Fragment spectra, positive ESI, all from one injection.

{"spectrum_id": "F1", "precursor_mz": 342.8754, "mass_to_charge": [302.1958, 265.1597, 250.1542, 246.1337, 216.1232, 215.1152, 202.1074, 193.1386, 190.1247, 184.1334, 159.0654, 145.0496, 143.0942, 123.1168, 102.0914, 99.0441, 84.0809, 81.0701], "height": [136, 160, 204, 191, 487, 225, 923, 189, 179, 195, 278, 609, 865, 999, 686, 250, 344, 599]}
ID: Small ions: 123.1168 C9H15+, 102.0914 C5H12NO+, 99.0441 C5H7O2+, 84.0809 C5H10N+, 81.0701 C6H9+. Eluted at 2.5 min.

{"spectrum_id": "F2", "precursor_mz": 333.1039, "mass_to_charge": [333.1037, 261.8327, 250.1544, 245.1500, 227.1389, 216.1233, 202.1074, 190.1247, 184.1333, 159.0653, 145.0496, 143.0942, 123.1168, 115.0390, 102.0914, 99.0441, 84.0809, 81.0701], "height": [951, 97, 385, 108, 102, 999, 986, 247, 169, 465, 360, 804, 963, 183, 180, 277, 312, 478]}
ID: Small ions: 123.1168 C9H15+, 115.0390 C5H7O3+, 102.0914 C5H12NO+, 99.0441 C5H7O2+, 84.0809 C5H10N+, 81.0701 C6H9+. Eluted at 2.8 min.

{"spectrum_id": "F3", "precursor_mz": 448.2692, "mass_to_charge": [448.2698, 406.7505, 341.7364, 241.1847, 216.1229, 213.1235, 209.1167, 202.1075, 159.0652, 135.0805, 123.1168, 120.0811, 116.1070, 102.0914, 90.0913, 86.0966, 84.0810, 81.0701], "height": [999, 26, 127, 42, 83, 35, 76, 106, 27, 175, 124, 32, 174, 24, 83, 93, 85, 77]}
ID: Ion formula probably C25H38NO6+. This scan alone may not settle the call. Confidence 0.78. Eluted at 2.8 min.
Fragment ions: 448.2698 = C25H38NO6+ (precursor) | 216.1229 = C10H18NO4+ | 209.1167 = C12H17O3+ | 202.1075 = C9H16NO4+ | 159.0652 = C7H11O4+ | 135.0805 = C9H11O+ | 123.1168 = C9H15+ | 120.0811 = C8H10N+ | 116.1070 = C6H14NO+ | 102.0914 = C5H12NO+ | 90.0913 = C4H12NO+ | 86.0966 = C5H12N+ | 84.0810 = C5H10N+ | 81.0701 = C6H9+
Possible structures for C25H38NO6 [M]+ (probability): CC(C)(c1ccc(OCC(O)CO)cc1)c1ccc(OCC(O)C[N+](C)(C)CCO)cc1 (in silico): 0.12 | other: 0.88

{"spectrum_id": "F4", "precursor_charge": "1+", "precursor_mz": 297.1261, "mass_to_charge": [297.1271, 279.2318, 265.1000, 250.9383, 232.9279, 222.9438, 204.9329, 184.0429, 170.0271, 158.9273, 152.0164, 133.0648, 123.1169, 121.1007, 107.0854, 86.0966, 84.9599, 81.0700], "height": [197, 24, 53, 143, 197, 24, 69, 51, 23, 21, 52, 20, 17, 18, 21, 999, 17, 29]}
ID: Ion formula probably C14H21N2O3S+. This spectrum alone may not be enough to confirm it. Confidence 0.64. Eluted at 2.9 min.
Fragment ions: 297.1271 = C14H21N2O3S+ (precursor) | 265.1000 = C13H17N2O2S+ (loss of CH4O) | 184.0429 = C8H10NO2S+ | 152.0164 = C7H6NOS+ | 86.0966 = C5H12N+

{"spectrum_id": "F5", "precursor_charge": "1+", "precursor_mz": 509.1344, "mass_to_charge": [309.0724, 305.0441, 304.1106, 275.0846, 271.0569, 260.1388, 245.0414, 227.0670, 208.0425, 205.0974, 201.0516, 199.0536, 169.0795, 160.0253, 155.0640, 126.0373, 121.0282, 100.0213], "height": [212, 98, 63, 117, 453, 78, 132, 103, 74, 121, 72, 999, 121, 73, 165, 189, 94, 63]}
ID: Likely formula C22H28N4O4S3 ([M+H]+, ion C22H29N4O4S3+). Confidence 0.78. Eluted at 3.3 min.
Fragment ions: 309.0724 = C14H17N2O2S2+ | 304.1106 = C15H18N3O2S+ | 260.1388 = C14H18N3O2+ | 227.0670 = C10H15N2S2+ | 208.0425 = C10H10NO2S+ | 205.0974 = C11H13N2O2+ | 201.0516 = C8H13N2S2+ | 169.0795 = C8H13N2S+ | 160.0253 = C6H10NS2+ | 155.0640 = C7H11N2S+ | 126.0373 = C6H8NS+ | 121.0282 = C7H5O2+ | 100.0213 = C4H6NS+

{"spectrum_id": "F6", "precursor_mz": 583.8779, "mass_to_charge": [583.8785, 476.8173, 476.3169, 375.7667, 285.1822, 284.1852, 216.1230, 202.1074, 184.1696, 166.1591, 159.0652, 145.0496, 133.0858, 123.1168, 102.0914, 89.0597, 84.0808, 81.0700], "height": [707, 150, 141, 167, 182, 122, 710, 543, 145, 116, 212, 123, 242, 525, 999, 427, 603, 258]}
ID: Small ions: 166.1591 C11H20N+, 133.0858 C6H13O3+, 123.1168 C9H15+, 102.0914 C5H12NO+, 89.0597 C4H9O2+, 84.0808 C5H10N+, 81.0700 C6H9+. Eluted at 3.3 min.

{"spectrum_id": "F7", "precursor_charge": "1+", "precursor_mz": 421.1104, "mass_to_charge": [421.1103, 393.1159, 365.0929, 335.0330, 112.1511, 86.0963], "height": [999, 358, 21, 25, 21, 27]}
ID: Precursor loses CO to 393.1159. Small ions: 86.0963 C5H12N+. Eluted at 3.4 min.

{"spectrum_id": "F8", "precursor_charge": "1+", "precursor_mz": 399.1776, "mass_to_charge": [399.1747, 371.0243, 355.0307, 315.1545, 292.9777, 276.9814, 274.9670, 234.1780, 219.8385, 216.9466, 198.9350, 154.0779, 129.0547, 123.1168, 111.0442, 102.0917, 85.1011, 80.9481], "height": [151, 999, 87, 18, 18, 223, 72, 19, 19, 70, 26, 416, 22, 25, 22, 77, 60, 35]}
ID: Small ions: 102.0917 C5H12NO+, 85.1011 C6H13+. Eluted at 3.8 min.

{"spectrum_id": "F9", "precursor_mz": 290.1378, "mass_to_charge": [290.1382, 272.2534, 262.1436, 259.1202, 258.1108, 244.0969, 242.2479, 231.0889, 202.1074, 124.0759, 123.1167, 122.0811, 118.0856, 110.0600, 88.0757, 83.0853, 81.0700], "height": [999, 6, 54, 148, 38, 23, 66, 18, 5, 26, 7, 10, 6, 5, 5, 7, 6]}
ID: Ion formula probably C16H20NO4+. Confidence 0.59. Eluted at 4.1 min.
Fragment ions: 290.1382 = C16H20NO4+ (precursor) | 262.1436 = C15H20NO3+ (loss of CO) | 259.1202 = C15H17NO3+• | 244.0969 = C14H14NO3+ (loss of C2H6O) | 231.0889 = C13H13NO3+• | 124.0759 = C7H10NO+ | 123.1167 = C9H15+ | 122.0811 = C4H12NO3+ | 118.0856 = C5H12NO2+ | 83.0853 = C6H11+ | 81.0700 = C6H9+

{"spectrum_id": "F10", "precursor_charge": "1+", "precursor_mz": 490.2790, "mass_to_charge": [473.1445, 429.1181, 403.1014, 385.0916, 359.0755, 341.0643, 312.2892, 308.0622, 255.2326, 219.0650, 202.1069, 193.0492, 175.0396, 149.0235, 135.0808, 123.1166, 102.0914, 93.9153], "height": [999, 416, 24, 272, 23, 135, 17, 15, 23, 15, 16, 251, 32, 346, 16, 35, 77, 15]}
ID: Composition C27H40NO7+; not identified further. This scan alone may not settle the call. Some main peaks are unassigned, so the spectrum may be mixed. Eluted at 4.1 min.

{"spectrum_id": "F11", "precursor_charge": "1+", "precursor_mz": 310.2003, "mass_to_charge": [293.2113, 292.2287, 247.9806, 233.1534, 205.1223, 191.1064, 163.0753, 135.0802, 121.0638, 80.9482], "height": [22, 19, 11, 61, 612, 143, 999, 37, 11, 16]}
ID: Ranked ion formulas (unconfirmed): C17H28NO4+ 0.72. Under C17H28NO4+: assigned ions: 233.1534 C15H21O2+, 205.1223 C13H17O2+, 191.1064 C12H15O2+, 163.0753 C10H11O2+. Eluted at 4.4 min.

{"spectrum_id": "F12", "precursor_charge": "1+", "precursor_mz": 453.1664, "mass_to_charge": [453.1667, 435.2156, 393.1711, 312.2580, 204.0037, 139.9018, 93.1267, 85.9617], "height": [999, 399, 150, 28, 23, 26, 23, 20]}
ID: Ion formula probably C24H30KO6+. This scan alone may not settle the call. Eluted at 4.7 min.

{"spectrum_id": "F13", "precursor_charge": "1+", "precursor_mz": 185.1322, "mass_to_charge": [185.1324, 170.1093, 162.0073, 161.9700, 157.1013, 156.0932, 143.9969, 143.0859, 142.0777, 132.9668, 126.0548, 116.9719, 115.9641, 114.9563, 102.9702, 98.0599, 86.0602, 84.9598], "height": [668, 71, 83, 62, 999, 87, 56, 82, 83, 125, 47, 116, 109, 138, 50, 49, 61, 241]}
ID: Ion formula probably C14H17+. Confidence 0.78. Eluted at 4.9 min.
Fragment ions: 185.1324 = C14H17+ (precursor) | 157.1013 = C12H13+ (loss of C2H4) | 143.0859 = C11H11+ (loss of C3H6)

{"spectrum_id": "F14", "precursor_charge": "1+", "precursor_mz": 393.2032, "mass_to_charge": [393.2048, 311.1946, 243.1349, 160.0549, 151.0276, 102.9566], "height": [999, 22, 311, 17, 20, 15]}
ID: Likely formula C21H24N6O2 ([M+H]+, ion C21H25N6O2+). Confidence 0.75. Eluted at 4.9 min.
Fragment ions: 393.2048 = C21H25N6O2+ (precursor) | 243.1349 = C12H15N6+

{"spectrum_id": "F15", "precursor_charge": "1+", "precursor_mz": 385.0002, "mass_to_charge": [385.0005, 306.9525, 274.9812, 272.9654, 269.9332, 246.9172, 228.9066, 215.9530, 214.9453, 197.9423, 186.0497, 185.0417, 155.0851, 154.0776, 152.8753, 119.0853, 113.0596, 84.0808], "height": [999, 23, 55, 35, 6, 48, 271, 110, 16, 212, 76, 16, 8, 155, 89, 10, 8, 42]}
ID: Reads as inorganic or metal-containing ion. Confidence 0.80. Eluted at 4.9 min.

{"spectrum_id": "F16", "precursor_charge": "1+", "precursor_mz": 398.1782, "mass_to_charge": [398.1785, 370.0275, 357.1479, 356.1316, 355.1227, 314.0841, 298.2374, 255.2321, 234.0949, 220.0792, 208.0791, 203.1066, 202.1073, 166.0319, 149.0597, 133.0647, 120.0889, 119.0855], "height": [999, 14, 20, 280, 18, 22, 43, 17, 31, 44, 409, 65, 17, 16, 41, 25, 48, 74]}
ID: Precursor loses C3H6 to 356.1316. Small ions: 119.0855 C9H11+. Ranked ion formulas (unconfirmed): C23H28NO3S+ 0.47. Eluted at 5.0 min.

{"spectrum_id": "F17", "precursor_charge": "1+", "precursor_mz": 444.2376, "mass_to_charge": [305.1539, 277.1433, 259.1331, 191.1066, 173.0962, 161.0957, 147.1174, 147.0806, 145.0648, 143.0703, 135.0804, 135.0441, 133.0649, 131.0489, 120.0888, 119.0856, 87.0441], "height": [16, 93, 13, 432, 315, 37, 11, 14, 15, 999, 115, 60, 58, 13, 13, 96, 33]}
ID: Likely C=C(C)C(=O)OCC(O)COc1ccc(C(C)(C)c2ccc(OCC3CO3)cc2)cc1 (C25H30O6, [M+NH4]+). Likely class: Benzene and substituted derivatives. Confidence 0.72. Eluted at 5.0 min.
Fragment ions: 277.1433 = C16H21O4+ (*C(C)(C)c1ccc(OCC(O)COC(=O)C(=C)C)cc1) | 191.1066 = C12H15O2+ (*C(C)(C)c1ccc(OCC2CO2)cc1) | 173.0962 = C12H13O+ | 143.0703 = C7H11O3+ (*CC(O)COC(=O)C(=C)C) | 135.0804 = C9H11O+ | 135.0441 = C8H7O2+ | 133.0649 = C9H9O+ | 119.0856 = C9H11+
Possible structures for C25H30O6 [M+NH4]+ (probability): C=C(C)C(=O)OCC(O)COc1ccc(C(C)(C)c2ccc(OCC3CO3)cc2)cc1: 0.72 | other: 0.28

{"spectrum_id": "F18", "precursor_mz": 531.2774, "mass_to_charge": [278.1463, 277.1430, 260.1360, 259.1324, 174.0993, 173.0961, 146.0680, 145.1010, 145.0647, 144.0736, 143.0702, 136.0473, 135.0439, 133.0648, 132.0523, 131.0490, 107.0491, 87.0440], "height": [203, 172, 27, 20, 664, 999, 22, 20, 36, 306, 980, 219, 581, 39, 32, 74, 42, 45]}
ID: Likely C=C(C)C(=O)OCC(O)COc1ccc(C(C)(C)c2ccc(OCC(O)COC(=O)C(=C)C)cc2)cc1 or a close isomer (C29H36O8, [M+NH4]+). The selected precursor is its M+1 isotope peak. Confidence 0.78. Eluted at 5.3 min.

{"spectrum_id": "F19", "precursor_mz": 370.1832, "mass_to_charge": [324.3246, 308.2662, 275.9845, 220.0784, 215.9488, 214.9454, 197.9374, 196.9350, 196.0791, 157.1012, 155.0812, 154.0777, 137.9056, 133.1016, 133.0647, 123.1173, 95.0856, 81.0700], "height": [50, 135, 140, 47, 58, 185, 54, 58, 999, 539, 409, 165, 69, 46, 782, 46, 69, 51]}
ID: Small ions: 157.1012 C12H13+, 95.0856 C7H11+, 81.0700 C6H9+. Ranked ion formulas (unconfirmed): C22H28NO2S+ 0.17. Eluted at 5.4 min.

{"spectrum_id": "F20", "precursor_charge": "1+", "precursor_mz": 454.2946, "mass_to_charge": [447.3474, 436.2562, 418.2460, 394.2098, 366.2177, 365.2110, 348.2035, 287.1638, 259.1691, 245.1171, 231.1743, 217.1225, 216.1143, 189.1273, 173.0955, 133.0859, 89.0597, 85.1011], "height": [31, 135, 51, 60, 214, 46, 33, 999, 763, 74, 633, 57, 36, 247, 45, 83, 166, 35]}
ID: Likely formula C28H36O4 ([M+NH4]+, ion C28H40NO4+). Confidence 0.86. Eluted at 5.5 min.
Fragment ions: 366.2177 = C24H30O3+• | 365.2110 = C24H29O3+ (loss of C4H11NO) | 287.1638 = C18H23O3+ | 259.1691 = C17H23O2+ | 245.1171 = C15H17O3+ | 231.1743 = C16H23O+ | 217.1225 = C14H17O2+ | 189.1273 = C13H17O+ | 173.0955 = C12H13O+

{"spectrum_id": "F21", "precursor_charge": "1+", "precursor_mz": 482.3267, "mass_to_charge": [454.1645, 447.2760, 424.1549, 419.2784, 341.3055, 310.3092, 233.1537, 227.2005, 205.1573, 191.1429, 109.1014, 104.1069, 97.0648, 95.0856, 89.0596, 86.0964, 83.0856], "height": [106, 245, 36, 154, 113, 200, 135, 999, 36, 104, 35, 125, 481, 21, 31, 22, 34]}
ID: Ranked ion formulas (unconfirmed): C30H44NO4+ 0.74. The first would be C30H43NO4 as [M+H]+. Under C30H44NO4+: peaks explained: 233.1537 C15H21O2+, 227.2005 C14H27O2+, 191.1429 C13H19O+, 104.1069 C5H14NO+, 97.0648 C6H9O+. Eluted at 5.5 min.

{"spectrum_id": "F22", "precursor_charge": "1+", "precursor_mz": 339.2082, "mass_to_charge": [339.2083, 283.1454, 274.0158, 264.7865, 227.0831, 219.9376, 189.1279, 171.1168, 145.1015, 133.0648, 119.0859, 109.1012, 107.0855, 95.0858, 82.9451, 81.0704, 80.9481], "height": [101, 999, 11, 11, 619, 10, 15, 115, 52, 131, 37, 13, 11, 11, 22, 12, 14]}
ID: Precursor loses C4H8 to 283.1454. Small ions: 171.1168 C13H15+, 145.1015 C11H13+. Ranked ion formulas (unconfirmed): C19H32O3P+ 0.23; C20H32ClO2+ 0.11. Eluted at 5.5 min.

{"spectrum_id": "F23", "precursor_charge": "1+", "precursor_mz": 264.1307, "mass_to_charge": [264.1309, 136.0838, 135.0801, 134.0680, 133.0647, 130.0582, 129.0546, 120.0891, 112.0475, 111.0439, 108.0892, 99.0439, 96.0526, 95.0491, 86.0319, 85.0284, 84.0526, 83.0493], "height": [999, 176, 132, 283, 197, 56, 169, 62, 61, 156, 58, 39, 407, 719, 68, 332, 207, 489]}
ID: Composition C15H19O4+; not identified further. The selected precursor is its M+1 isotope peak. Confidence 0.97. Eluted at 5.5 min.

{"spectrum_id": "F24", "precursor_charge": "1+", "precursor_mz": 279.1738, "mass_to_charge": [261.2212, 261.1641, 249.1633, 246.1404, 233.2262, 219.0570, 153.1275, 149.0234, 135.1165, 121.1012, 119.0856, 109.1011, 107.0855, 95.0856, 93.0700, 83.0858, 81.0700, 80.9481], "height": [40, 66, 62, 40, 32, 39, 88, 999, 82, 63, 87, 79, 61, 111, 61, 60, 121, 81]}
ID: Small ions: 153.1275 C10H17O+, 135.1165 C10H15+, 121.1012 C9H13+, 119.0856 C9H11+, 109.1011 C8H13+, 107.0855 C8H11+, 95.0856 C7H11+, 93.0700 C7H9+, 83.0858 C6H11+, 81.0700 C6H9+. Ranked ion formulas (unconfirmed): C12H27N2O3S+ 0.19. Eluted at 5.6 min.

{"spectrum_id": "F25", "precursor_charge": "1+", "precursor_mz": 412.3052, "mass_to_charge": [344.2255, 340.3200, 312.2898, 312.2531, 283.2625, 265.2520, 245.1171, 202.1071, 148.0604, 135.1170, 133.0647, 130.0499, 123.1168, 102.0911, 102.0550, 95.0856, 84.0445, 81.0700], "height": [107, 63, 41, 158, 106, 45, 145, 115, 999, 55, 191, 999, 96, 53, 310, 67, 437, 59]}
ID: Tentatively the lipid FA 18:1 amide of glutamic acid (C23H41NO5, [M+H]+). Confidence 0.52. Eluted at 5.8 min.
Fragment ions: 340.3200 = C21H42NO2+ (loss of C2O3) | 312.2898 = C19H38NO2+ | 312.2531 = C18H34NO3+ | 283.2625 = C18H35O2+ | 265.2520 = C18H33O+ | 202.1071 = C9H16NO4+ | 148.0604 = C5H10NO4+ | 135.1170 = C10H15+ | 133.0647 = C9H9O+ | 130.0499 = C5H8NO3+ | 123.1168 = C9H15+ | 102.0911 = C5H12NO+ | 102.0550 = C4H8NO2+ | 95.0856 = C7H11+ | 84.0445 = C4H6NO+ | 81.0700 = C6H9+

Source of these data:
Species: Homo sapiens
Mass spectrometer: Q Exactive
Sample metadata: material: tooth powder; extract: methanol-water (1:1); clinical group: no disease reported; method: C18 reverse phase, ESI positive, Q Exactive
Project: phase2 1000 teeth
